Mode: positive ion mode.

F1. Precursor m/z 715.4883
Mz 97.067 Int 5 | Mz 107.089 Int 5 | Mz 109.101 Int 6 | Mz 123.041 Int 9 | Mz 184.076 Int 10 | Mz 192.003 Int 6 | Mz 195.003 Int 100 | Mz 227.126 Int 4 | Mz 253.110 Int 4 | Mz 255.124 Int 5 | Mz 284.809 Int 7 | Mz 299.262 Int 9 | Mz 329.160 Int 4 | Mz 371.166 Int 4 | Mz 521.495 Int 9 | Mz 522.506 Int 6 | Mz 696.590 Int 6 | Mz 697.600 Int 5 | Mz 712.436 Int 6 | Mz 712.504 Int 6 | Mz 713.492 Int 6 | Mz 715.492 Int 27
Tentative composition C37H73NaO9P+. RT 610 s.
Annotated peaks: 109.101: C8H13+; 123.041: C5H8NaO2+; 195.003: C3H9NaO6P+; 227.126: C10H20NaO4+; 255.124: C13H19O5+; 715.492: C37H73NaO9P+ (precursor)

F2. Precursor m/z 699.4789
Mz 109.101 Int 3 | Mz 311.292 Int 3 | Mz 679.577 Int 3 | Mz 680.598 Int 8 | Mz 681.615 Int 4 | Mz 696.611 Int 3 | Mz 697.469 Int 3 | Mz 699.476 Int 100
Tentative composition C40H68NaO8+. This scan alone may not settle the call. RT 572 s.

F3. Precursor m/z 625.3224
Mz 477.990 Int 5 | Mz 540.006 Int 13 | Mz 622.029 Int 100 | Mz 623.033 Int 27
Tentative composition C30H50NaO12+. This scan alone may not settle the call. Much of the strong signal is not assigned to this ion. RT 386 s.

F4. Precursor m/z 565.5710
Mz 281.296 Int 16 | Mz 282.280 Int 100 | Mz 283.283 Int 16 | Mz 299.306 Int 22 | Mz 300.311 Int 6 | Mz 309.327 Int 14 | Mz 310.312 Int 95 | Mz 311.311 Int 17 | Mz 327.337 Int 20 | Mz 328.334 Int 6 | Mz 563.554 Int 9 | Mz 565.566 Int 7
Likely N-[2-(hexadecanoylamino)ethyl]octadecanamide, CCCCCCCCCCCCCCCCCC(=O)NCCNC(=O)CCCCCCCCCCCCCCC or a close isomer (C36H72N2O2, [M+H]+). RT 564 s.
Annotated peaks: 281.296: C18H37N2+; 282.280: C18H36NO+; 299.306: C18H39N2O+; 309.327: C20H41N2+; 310.312: C20H40NO+; 327.337: C20H43N2O+; 565.566: C36H73N2O2+ (precursor)
Possible structures for C36H72N2O2 [M+H]+ (probability): N-[2-(hexadecanoylamino)ethyl]octadecanamide, CCCCCCCCCCCCCCCCCC(=O)NCCNC(=O)CCCCCCCCCCCCCCC (0.73); none of these (0.27)

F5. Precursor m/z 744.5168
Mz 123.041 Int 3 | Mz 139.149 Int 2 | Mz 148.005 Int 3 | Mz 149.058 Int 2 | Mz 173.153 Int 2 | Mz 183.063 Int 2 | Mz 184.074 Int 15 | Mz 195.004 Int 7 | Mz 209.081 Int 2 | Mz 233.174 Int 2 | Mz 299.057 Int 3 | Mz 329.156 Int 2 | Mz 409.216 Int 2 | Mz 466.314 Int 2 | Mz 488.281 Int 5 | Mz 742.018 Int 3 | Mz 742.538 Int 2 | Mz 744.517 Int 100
Likely the lipid PC 32:3;O (C40H74NO9P, [M+H]+). RT 651 s.
Annotated peaks: 139.149: C10H19+; 173.153: C10H21O2+; 184.074: C5H15NO4P+; 209.081: C11H13O4+; 233.174: C12H25O4+; 329.156: C23H21O2+; 466.314: C26H44NO6+; 488.281: C24H43NO7P+; 744.517: C40H75NO9P+ (precursor)

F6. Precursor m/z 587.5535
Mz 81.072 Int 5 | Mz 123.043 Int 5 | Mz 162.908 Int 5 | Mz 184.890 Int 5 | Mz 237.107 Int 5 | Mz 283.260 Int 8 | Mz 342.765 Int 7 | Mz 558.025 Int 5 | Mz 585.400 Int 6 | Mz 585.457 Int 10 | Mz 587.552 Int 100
The ion is C36H72N2NaO2+. Another ion of the same compound would help confirm this. RT 596 s.

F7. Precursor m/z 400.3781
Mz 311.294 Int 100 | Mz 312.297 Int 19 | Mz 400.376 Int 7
Tentatively 2-hydroxyethyl-dimethyl-(2-octadecanoyloxyethyl)azanium, CCCCCCCCCCCCCCCCCC(=O)OCC[N+](C)(C)CCO or a related isomer (C24H50NO3, [M]+). RT 500 s.
Annotated peaks: 311.294: C20H39O2+ loss of C4H11NO; 400.376: C24H50NO3+ (precursor)
Possible structures for C24H50NO3 [M]+ (probability): 2-hydroxyethyl-dimethyl-(2-octadecanoyloxyethyl)azanium, CCCCCCCCCCCCCCCCCC(=O)OCC[N+](C)(C)CCO (0.59); none of these (0.41)

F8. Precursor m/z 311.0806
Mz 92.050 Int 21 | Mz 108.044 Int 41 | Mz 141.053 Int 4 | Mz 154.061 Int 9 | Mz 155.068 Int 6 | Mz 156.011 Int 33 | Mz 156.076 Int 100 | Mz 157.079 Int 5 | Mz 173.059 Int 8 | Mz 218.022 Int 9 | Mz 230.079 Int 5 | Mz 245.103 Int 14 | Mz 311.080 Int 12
[M+H]+ of C12H14N4O4S, probably Sulfadimethoxine, COc1cc(NS(=O)(=O)c2ccc(N)cc2)nc(OC)n1. Likely class: Benzene and substituted derivatives. RT 269 s.
Annotated peaks: 92.050: C6H6N+ (piece *c1ccc(N)cc1); 108.044: C6H6NO+; 154.061: C6H8N3O2+ (piece *Nc1cc(OC)nc(OC)n1); 156.011: C6H6NO2S+ (piece *S(=O)(=O)c1ccc(N)cc1); 156.076: C6H10N3O2+ (piece *Nc1cc(OC)nc(OC)n1); 218.022: C6H8N3O4S+ (piece *S(=O)(=O)Nc1cc(OC)nc(OC)n1); 245.103: C12H13N4O2+ loss of H2O2S; 311.080: C12H15N4O4S+ (precursor)
Possible structures for C12H14N4O4S [M+H]+ (probability): Sulfadimethoxine, COc1cc(NS(=O)(=O)c2ccc(N)cc2)nc(OC)n1 (0.79); sulphamoprine, COc1cc(OC)nc(NS(=O)(=O)c2ccc(N)cc2)n1 (0.09); Sulfadoxine, COc1ncnc(NS(=O)(=O)c2ccc(N)cc2)c1OC (0.05); none of these (0.07)

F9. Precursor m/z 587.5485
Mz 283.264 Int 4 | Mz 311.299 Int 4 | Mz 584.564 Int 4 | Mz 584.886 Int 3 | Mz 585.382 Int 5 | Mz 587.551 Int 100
Tentative composition C36H72N2NaO2+. Another ion of the same compound would help confirm this. RT 542 s.

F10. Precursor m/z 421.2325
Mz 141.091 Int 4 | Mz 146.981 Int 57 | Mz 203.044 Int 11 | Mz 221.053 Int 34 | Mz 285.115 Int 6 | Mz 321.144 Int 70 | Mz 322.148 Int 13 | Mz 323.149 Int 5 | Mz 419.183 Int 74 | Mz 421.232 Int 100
Likely formula C18H39O7P ([M+Na]+, ion C18H39NaO7P+). RT 443 s.
Annotated peaks: 141.091: C8H13O2+; 146.981: C2H5NaO4P+; 203.044: C6H13NaO4P+; 321.144: C12H27NaO6P+ loss of C6H12O; 421.232: C18H39NaO7P+ (precursor)
Possible structures for C18H39O7P [M+Na]+ (probability): Tri(butoxyethyl)phosphate, CCCCOCCOP(=O)(OCCOCCCC)OCCOCCCC (0.16); none of these (0.84)

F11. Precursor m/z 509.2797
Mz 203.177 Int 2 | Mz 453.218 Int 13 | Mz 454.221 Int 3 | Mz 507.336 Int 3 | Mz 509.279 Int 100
Likely formula C29H43O4P ([M+Na]+, ion C29H43NaO4P+). Another ion of the same compound would help confirm this. RT 494 s.
Annotated peaks: 453.218: C25H35NaO4P+ loss of C4H8; 509.279: C29H43NaO4P+ (precursor)

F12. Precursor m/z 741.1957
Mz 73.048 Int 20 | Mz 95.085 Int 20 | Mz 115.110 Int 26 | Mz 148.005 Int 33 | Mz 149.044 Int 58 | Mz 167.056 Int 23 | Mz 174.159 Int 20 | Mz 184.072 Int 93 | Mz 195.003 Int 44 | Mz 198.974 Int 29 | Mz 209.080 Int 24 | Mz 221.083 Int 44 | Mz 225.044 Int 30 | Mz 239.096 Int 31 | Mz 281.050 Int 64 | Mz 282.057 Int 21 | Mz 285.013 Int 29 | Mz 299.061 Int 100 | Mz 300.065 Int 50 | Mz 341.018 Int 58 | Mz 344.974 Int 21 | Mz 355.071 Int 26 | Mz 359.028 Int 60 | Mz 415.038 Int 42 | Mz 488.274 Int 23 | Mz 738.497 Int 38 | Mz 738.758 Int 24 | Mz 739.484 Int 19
Small ions: 174.159 C8H20N3O+, 95.085 C7H11+. RT 637 s.

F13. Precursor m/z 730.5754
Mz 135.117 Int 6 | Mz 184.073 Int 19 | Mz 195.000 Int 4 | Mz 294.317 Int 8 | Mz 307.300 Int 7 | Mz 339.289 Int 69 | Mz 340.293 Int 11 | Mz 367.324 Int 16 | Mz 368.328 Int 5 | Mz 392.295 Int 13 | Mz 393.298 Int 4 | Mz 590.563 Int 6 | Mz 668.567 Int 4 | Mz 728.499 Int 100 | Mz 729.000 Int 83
The ion is C41H81NO7P+. Much of the strong signal is not assigned to this ion. RT 586 s.

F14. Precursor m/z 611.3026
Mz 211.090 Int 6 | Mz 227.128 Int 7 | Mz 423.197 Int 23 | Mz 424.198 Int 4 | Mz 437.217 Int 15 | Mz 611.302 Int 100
Tentative composition C29H48NaO12+. RT 371 s.
Annotated peaks: 227.128: C12H19O4+; 423.197: C20H32NaO8+ loss of C9H16O4; 611.302: C29H48NaO12+ (precursor)

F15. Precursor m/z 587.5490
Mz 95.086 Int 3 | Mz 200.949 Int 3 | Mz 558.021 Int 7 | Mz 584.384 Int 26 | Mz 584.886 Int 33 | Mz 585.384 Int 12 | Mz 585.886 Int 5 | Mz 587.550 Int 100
Tentative composition C36H72N2NaO2+. Another ion of the same compound would help confirm this. RT 540 s.

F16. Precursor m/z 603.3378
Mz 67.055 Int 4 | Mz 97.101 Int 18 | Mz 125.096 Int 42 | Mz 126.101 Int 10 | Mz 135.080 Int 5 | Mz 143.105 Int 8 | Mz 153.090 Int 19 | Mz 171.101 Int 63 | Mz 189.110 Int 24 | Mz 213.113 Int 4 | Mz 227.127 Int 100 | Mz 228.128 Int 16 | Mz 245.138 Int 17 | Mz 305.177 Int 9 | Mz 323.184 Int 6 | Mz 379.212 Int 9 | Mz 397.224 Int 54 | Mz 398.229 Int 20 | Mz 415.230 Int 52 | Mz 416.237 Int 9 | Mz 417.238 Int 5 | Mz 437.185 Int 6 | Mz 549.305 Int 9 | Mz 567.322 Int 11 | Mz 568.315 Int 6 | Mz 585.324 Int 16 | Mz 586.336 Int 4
Tentative composition C30H51O12+. RT 384 s.
Annotated peaks: 67.055: C5H7+; 97.101: C7H13+; 125.096: C8H13O+; 135.080: C9H11O+; 153.090: C9H13O2+; 171.101: C9H15O3+; 213.113: C11H17O4+; 227.127: C12H19O4+; 245.138: C12H21O5+; 305.177: C18H25O4+; 323.184: C18H27O5+; 379.212: C21H31O6+; 397.224: C21H33O7+; 415.230: C21H35O8+ loss of C9H16O4; 549.305: C30H45O9+ loss of 3 H2O; 585.324: C30H49O11+ loss of H2O

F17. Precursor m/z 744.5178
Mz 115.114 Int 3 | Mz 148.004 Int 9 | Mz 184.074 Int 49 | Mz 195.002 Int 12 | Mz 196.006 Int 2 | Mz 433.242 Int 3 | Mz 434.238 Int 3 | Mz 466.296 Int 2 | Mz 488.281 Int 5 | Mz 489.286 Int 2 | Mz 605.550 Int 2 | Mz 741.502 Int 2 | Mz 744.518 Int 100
Tentative composition C40H75NO9P+. RT 618 s.
Annotated peaks: 184.074: C5H15NO4P+; 466.296: C22H45NO7P+; 488.281: C24H43NO7P+; 605.550: C39H73O4+ loss of CH2NO5P; 744.518: C40H75NO9P+ (precursor)

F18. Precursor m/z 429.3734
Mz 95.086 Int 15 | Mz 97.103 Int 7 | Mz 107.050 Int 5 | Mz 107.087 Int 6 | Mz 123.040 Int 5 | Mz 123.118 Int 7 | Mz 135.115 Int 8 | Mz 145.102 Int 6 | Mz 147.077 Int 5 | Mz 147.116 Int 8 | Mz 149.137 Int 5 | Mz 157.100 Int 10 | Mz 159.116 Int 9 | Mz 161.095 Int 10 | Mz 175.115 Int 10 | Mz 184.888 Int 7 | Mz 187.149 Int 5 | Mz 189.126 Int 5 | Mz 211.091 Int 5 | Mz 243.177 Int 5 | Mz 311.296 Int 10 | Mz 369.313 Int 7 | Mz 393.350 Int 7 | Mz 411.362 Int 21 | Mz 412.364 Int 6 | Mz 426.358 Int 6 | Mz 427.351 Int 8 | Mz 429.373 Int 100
Likely formula C29H48O2 ([M+H]+, ion C29H49O2+). RT 600 s.
Annotated peaks: 95.086: C7H11+; 107.087: C8H11+; 123.118: C9H15+; 145.102: C11H13+; 147.116: C11H15+; 159.116: C12H15+; 161.095: C11H13O+; 187.149: C14H19+; 311.296: C20H39O2+ loss of C9H10; 369.313: C26H41O+ loss of C3H8O; 393.350: C29H45+ loss of 2 H2O; 411.362: C29H47O+ loss of H2O; 429.373: C29H49O2+ (precursor)
Possible structures for C29H48O2 [M+H]+ (probability): CCC(CCC(C)C1CCC2C3C(=O)C=C4CC(O)CCC4(C)C3CCC12C)C(C)C (0.20); Stigmastane-3,6-dione, CCC(CCC(C)C1CCC2C3CC(=O)C4CC(=O)CCC4(C)C3CCC12C)C(C)C (0.14); 1alpha-Hydroxyvitamin D5, C=C1C(=CC=C2CCCC3(C)C2CCC3C(C)CCC(CC)C(C)C)CC(O)CC1O (0.09); CC(=O)C1C=C2CC(O)CCC2(C)C2CCC3(C)C(C(C)CCCC(C)C)CCC3C12 (0.08); CCC(CCC(C)C1CCC2C3C(C=O)=C4CC(O)CCC4(C)C3CCC12C)C(C)C (0.08); none of these (0.41)

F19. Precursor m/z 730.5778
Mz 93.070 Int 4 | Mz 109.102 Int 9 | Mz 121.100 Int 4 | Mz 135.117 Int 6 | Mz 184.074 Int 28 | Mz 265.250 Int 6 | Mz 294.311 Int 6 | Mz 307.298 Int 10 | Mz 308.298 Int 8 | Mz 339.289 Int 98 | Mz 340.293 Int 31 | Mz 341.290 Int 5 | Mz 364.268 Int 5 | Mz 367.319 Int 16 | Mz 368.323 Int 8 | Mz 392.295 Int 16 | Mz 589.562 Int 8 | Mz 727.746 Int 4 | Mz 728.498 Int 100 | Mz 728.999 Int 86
The ion is C41H81NO7P+. Much of the strong signal is not assigned to this ion. RT 584 s.

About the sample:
Source: Homo sapiens
Mass spectrometer: maXis
Study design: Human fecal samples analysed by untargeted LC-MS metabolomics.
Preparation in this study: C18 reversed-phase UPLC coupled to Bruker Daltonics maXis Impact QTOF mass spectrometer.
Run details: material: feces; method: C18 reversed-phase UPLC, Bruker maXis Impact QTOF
Title: ONR - Human- QTOF
Accession: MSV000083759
